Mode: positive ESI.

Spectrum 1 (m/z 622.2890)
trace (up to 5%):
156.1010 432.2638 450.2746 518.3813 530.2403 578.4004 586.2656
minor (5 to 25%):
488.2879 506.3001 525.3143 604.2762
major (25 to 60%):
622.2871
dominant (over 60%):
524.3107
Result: Neutral losses: H2O to 604.2762, H3PO4 to 524.3107. tR 555 s.

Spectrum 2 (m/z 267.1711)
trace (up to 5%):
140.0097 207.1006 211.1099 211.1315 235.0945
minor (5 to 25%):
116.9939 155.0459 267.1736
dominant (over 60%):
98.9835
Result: [M+H]+ of C12H27O4P, probably Tributyl phosphate, CCCCOP(=O)(OCCCC)OCCCC. Class: Organic phosphoric acids and derivatives. (p = 0.80). tR 558 s.
Peak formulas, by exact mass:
155.0459 = C4H12O4P+
98.9835 = H4O4P+
Structure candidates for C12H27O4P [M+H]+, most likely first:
Tributyl phosphate, CCCCOP(=O)(OCCCC)OCCCC (0.80)
Triisobutyl phosphate, CC(C)COP(=O)(OCC(C)C)OCC(C)C (0.04)
other (0.16)

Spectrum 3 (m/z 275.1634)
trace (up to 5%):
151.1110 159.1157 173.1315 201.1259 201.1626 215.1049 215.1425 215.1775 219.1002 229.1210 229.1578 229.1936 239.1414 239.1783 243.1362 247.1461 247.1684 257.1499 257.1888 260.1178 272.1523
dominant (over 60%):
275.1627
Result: The ion is C17H23O3+. (p = 0.99). tR 561 s.
Peak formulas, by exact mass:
275.1627 = C17H23O3+ (precursor)
247.1684 = C16H23O2+ loss of CO
243.1362 = C16H19O2+ loss of CH4O
239.1414 = C17H19O+ loss of 2 H2O
229.1578 = C16H21O+ loss of CH2O2
229.1210 = C15H17O2+ loss of C2H6O
219.1002 = C13H15O3+ loss of C4H8
215.1425 = C15H19O+ loss of C2H4O2
215.1049 = C14H15O2+ loss of C3H8O
201.1626 = C15H21+ loss of C2H2O3
201.1259 = C14H17O+ loss of C3H6O2
173.1315 = C13H17+
159.1157 = C12H15+
151.1110 = C10H15O+

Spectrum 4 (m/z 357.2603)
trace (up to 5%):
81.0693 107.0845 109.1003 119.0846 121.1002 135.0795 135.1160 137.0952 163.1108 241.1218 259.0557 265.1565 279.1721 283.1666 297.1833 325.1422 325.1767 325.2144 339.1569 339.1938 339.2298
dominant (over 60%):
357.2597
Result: The ion is C18H38NaO5+. Another ion of the same compound would help confirm this. tR 569 s.

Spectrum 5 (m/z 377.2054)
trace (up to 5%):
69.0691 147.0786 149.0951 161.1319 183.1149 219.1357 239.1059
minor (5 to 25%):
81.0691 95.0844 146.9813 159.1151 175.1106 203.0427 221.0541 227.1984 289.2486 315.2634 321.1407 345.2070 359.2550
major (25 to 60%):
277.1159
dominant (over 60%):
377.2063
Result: Neutral losses: C4H8 to 321.1407. Small ions: 161.1319 C12H17+, 149.0951 C10H13O+, 95.0844 C7H11+, 81.0691 C6H9+, 69.0691 C5H9+. tR 569 s.

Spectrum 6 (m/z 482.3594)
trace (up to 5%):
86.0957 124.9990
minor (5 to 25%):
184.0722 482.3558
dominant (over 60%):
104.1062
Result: Probably LPC O-16:0, C24H52NO6P, as [M+H]+. (p = 0.84). tR 571 s.
Peak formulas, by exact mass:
482.3558 = C24H53NO6P+ (precursor)
184.0722 = C5H15NO4P+
104.1062 = C5H14NO+
86.0957 = C5H12N+

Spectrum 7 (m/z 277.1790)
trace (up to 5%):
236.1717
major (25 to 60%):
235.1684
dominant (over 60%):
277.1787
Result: Likely formula C17H24O3 ([M+H]+, ion C17H25O3+). (p = 0.73). tR 571 s.
Peak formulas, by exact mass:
277.1787 = C17H25O3+ (precursor)
235.1684 = C15H23O2+ loss of C2H2O
Structure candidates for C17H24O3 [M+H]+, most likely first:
(3,6-ditert-butyl-2-formylphenyl) acetate, CC(=O)Oc1c(C(C)(C)C)ccc(C(C)(C)C)c1C=O (0.09)
(2,6-ditert-butyl-4-formylphenyl) acetate, CC(=O)Oc1c(C(C)(C)C)cc(C=O)cc1C(C)(C)C (0.04)
CC(=O)OC=C1C=C(C(C)(C)C)C(=O)C(C(C)(C)C)=C1 (0.03)
other (0.84)

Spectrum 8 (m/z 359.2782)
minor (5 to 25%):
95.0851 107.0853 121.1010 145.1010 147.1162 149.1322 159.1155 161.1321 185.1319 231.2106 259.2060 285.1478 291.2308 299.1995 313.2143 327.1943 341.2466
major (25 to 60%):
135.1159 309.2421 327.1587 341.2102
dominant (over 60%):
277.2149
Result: Ion formula probably C20H39O5+. (p = 0.83). tR 581 s.
Peak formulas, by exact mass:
291.2308 = C19H31O2+ loss of CH8O3
277.2149 = C18H29O2+ loss of C2H10O3
185.1319 = C14H17+
161.1321 = C12H17+
159.1155 = C12H15+
149.1322 = C11H17+
147.1162 = C11H15+
145.1010 = C11H13+
135.1159 = C10H15+
121.1010 = C9H13+
107.0853 = C8H11+
95.0851 = C7H11+

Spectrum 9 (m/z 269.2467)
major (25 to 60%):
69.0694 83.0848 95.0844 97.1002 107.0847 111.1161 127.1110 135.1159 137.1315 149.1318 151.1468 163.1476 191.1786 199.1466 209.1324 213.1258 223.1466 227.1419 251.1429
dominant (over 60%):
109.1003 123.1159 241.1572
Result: Likely formula C17H32O2 ([M+H]+, ion C17H33O2+). (p = 0.78). tR 581 s.
Peak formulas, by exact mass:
191.1786 = C14H23+ loss of C3H10O2
151.1468 = C11H19+
137.1315 = C10H17+
135.1159 = C10H15+
127.1110 = C8H15O+
123.1159 = C9H15+
111.1161 = C8H15+
109.1003 = C8H13+
107.0847 = C8H11+
97.1002 = C7H13+
95.0844 = C7H11+
83.0848 = C6H11+
69.0694 = C5H9+
Structure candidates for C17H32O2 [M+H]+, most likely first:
CC(O)CC1C(C)(O)CCC2C(C)(C)CCCC21C (0.12)
CC1CC(C)(C)C2CCC(C)(O)C(CCO)C2(C)C1 (0.03)
other (0.85)

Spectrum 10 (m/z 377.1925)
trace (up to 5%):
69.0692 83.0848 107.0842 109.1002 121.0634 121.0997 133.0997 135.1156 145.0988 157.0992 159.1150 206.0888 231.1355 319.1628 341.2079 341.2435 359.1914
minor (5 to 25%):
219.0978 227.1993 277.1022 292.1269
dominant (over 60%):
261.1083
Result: Tentative formulas, best first: C19H30NaO6+, score 0.09. tR 581 s.

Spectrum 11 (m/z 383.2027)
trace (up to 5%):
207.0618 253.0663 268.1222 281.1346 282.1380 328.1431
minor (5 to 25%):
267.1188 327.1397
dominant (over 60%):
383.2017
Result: [M+Na]+ of C18H32O7, probably Tributyl citrate, CCCCOC(=O)CC(O)(CC(=O)OCCCC)C(=O)OCCCC. (p = 0.86). tR 582 s.
Peak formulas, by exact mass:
383.2017 = C18H32NaO7+ (precursor)
327.1397 = C14H24NaO7+ loss of C4H8
281.1346 = C13H22NaO5+
267.1188 = C12H20NaO5+
253.0663 = C10H14NaO6+
207.0618 = C9H12NaO4+
Structure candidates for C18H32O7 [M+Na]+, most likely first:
Tributyl citrate, CCCCOC(=O)CC(O)(CC(=O)OCCCC)C(=O)OCCCC (0.86)
tris(2-methylpropyl) 2-hydroxypropane-1,2,3-tricarboxylate, CC(C)COC(=O)CC(O)(CC(=O)OCC(C)C)C(=O)OCC(C)C (0.06)
other (0.08)

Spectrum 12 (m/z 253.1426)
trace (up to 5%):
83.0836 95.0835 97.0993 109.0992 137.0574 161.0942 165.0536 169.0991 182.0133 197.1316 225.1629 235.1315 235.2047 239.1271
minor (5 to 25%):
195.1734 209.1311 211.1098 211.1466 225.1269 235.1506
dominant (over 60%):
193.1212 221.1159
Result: Ion formula probably C14H21O4+. This scan alone may not settle the call. (p = 0.90). tR 583 s.
Peak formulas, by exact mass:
239.1271 = C13H19O4+ loss of CH2
221.1159 = C13H17O3+ loss of CH4O
193.1212 = C12H17O2+ loss of C2H4O2
165.0536 = C9H9O3+ loss of C5H12O

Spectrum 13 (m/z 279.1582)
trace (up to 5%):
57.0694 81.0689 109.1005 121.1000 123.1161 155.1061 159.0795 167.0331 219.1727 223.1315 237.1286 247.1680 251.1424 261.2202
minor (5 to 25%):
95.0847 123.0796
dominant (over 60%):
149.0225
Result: Likely formula C16H22O4 ([M+H]+, ion C16H23O4+). (p = 1.00). tR 583 s.
Peak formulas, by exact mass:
155.1061 = C9H15O2+
149.0225 = C8H5O3+
123.0796 = C8H11O+
95.0847 = C7H11+
Structure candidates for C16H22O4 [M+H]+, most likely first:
Dibutyl phthalate, CCCCOC(=O)c1ccccc1C(=O)OCCCC (0.30)
Diisobutyl phthalate, CC(C)COC(=O)c1ccccc1C(=O)OCC(C)C (0.09)
MEHP, CCCCC(CC)COC(=O)c1ccccc1C(=O)O (0.06)
Octyl hydrogen phthalate, CCCCCCCCOC(=O)c1ccccc1C(=O)O (0.04)
di-sec-butyl phthalate, CCC(C)OC(=O)c1ccccc1C(=O)OC(C)CC (0.03)
other (0.48)

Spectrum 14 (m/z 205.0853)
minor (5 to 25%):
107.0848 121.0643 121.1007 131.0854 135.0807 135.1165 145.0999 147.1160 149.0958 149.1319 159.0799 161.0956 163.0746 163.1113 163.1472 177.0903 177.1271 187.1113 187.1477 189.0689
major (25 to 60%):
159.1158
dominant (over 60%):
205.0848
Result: Ion formula probably C12H13O3+. tR 584 s.

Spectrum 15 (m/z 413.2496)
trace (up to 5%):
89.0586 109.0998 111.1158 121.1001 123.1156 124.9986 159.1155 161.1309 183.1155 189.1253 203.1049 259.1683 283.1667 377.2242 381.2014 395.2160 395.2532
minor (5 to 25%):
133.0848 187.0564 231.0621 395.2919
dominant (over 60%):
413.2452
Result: Tentative formulas, best first: C20H38NaO7+, score 0.11. Small ions: 161.1309 C12H17+, 159.1155 C12H15+, 133.0848 C6H13O3+, 123.1156 C9H15+, 121.1001 C9H13+, 111.1158 C8H15+, 89.0586 C4H9O2+. Commonly read as 133.0848 (polyethylene glycol unit), though other structures fit. tR 586 s.

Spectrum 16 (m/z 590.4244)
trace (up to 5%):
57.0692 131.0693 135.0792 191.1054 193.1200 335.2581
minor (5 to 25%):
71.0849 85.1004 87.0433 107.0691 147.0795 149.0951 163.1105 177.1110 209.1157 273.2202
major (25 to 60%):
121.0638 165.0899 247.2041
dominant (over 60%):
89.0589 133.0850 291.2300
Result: Tentatively CCCCCCCCCc1ccc(OCCOCCOCCOCCOCCOCCOCCOCCO)cc1 or a related isomer (C31H56O9, [M+NH4]+). Class: Phenol ethers. (p = 0.52). tR 593 s.
Peak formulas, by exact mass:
291.2300 = C19H31O2+
273.2202 = C19H29O+
247.2041 = C17H27O+
209.1157 = C12H17O3+
165.0899 = C10H13O2+
163.1105 = C11H15O+
149.0951 = C10H13O+
147.0795 = C10H11O+
131.0693 = C6H11O3+
121.0638 = C8H9O+
107.0691 = C4H11O3+
87.0433 = C4H7O2+
85.1004 = C6H13+
71.0849 = C5H11+
Structure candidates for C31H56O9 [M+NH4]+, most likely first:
CCCCCCCCCc1ccc(OCCOCCOCCOCCOCCOCCOCCOCCO)cc1 (0.30)
CCCCCCC(C)(C)c1ccc(OCCOCCOCCOCCOCCOCCOCCOCCO)cc1 (0.20)
other (0.50)

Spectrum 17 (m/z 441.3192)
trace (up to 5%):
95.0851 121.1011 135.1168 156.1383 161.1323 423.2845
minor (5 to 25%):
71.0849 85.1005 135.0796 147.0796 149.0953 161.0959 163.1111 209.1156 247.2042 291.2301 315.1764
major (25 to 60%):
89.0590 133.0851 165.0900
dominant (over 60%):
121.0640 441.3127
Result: Tentative formulas, best first: C25H45O6+, score 0.71. If right, neutral C25H44O6, [M+H]+. Assuming C25H45O6+: fragment formulas: 291.2301 C19H31O2+, 247.2042 C17H27O+, 209.1156 C12H17O3+, 165.0900 C10H13O2+, 163.1111 C11H15O+, 161.1323 C12H17+, 161.0959 C11H13O+, 149.0953 C10H13O+, 147.0796 C10H11O+, 135.1168 C10H15+, 135.0796 C9H11O+, 121.1011 C9H13+, 121.0640 C8H9O+, 95.0851 C7H11+, 85.1005 C6H13+, 71.0849 C5H11+. tR 598 s.

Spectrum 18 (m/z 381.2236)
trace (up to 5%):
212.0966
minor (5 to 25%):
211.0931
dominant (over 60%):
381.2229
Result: Ion formula probably C19H34NaO6+. (p = 0.83). tR 599 s.
Peak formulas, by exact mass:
381.2229 = C19H34NaO6+ (precursor)
211.0931 = C9H16NaO4+

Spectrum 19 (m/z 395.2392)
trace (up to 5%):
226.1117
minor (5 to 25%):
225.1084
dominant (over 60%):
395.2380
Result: The ion is C20H36NaO6+. (p = 0.98). tR 611 s.
Peak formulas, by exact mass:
395.2380 = C20H36NaO6+ (precursor)
225.1084 = C10H18NaO4+

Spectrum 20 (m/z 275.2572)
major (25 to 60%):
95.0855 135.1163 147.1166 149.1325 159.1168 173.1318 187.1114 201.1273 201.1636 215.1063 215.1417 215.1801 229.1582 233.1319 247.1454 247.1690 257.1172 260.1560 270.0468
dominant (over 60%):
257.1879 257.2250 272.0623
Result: The ion is C16H35O3+. This scan alone may not settle the call. tR 612 s.

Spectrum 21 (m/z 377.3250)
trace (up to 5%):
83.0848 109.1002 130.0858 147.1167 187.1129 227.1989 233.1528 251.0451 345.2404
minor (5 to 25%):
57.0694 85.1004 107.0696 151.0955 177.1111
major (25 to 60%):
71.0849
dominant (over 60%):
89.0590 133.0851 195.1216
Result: Tentatively 2-[2-[2-(2-tridecoxyethoxy)ethoxy]ethoxy]ethanol, CCCCCCCCCCCCCOCCOCCOCCOCCO or a related isomer (C21H44O5, [M+H]+). Class: Organooxygen compounds. (p = 0.57). tR 614 s.
Peak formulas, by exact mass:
195.1216 = C8H19O5+
151.0955 = C6H15O4+
107.0696 = C4H11O3+
85.1004 = C6H13+
71.0849 = C5H11+
57.0694 = C4H9+
Structure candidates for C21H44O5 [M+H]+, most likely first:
2-[2-[2-(2-tridecoxyethoxy)ethoxy]ethoxy]ethanol, CCCCCCCCCCCCCOCCOCCOCCOCCO (0.57)
other (0.43)

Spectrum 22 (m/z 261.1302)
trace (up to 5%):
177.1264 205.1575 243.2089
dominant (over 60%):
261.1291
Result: The ion is C10H22NaO6+. Another ion of the same compound would help confirm this. tR 626 s.

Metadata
Source given for the study: environmental samples
Mass spectrometer: LTQ Orbitrap Elite
Sample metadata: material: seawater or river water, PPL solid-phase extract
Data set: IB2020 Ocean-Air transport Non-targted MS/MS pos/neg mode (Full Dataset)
